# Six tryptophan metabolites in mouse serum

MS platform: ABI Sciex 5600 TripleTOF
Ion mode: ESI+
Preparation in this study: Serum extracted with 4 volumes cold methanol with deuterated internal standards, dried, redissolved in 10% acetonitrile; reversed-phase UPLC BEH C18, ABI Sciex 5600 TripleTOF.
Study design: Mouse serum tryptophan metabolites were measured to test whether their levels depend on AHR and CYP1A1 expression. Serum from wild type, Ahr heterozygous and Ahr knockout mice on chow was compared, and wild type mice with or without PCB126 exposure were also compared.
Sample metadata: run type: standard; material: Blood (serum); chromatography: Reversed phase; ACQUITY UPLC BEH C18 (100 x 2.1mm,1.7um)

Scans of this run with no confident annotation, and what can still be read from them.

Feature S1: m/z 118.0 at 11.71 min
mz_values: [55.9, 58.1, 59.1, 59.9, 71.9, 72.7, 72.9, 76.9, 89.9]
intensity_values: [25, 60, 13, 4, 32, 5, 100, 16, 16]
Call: Reads as inorganic or metal-containing ion. A better scan would help confirm this.

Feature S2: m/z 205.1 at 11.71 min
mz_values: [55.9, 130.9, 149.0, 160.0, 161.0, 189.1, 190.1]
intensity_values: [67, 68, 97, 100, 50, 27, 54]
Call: Reads as inorganic or metal-containing ion. A better scan would help confirm this.

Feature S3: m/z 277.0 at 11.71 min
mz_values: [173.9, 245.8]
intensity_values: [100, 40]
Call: Reads as inorganic or metal-containing ion. A better scan would help confirm this.
